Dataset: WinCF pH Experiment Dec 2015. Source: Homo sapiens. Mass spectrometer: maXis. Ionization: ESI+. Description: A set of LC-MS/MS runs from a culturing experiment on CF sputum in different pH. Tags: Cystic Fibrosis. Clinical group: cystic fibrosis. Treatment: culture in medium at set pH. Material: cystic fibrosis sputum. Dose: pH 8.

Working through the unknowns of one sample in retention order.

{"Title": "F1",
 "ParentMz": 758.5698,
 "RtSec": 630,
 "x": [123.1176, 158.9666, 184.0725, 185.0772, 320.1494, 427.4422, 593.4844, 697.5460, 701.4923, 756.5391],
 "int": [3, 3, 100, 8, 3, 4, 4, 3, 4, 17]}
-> Tentative composition C42H81NO8P+. A better scan would help confirm this. Confidence 0.53.
Peak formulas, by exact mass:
  184.0725 C5H15NO4P+

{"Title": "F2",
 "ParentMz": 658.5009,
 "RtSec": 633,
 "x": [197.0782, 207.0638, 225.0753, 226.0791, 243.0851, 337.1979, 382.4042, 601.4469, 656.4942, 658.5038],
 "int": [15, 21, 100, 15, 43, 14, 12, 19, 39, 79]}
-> Formula: undetermined. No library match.

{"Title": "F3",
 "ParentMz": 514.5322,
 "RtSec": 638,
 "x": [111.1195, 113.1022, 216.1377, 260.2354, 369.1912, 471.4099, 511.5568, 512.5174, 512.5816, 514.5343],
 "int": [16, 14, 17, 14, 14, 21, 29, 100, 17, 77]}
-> Tentative composition C36H68N+. Some main peaks are unassigned, so the spectrum may be mixed.

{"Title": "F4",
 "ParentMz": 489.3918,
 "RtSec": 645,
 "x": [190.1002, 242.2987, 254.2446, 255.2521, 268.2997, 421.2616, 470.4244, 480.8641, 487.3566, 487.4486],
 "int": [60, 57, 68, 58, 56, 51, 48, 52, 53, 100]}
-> Tentative composition C31H53O4+. Some main peaks are unassigned, so the spectrum may be mixed.

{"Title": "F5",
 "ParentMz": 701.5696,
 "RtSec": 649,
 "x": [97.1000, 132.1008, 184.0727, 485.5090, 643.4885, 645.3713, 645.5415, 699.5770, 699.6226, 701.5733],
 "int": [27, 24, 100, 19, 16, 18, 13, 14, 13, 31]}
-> Low-mass fragments fit 97.1000 C7H13+. Formula: undetermined. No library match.

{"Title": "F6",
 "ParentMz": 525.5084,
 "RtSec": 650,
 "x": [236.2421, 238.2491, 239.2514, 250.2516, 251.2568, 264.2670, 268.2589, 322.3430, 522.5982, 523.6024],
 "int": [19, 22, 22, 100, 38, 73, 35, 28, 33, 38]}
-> Formula: undetermined. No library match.

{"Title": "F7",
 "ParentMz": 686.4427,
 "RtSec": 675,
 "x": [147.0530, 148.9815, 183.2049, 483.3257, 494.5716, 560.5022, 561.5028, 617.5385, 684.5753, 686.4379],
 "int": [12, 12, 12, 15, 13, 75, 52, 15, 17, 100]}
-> Formula: undetermined. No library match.

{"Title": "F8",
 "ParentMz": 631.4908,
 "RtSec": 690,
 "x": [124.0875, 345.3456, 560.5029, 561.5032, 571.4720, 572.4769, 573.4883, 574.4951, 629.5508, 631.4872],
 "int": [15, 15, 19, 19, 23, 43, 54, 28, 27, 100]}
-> Precursor loses C2H4O2 to 571.4720. Formula: undetermined. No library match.
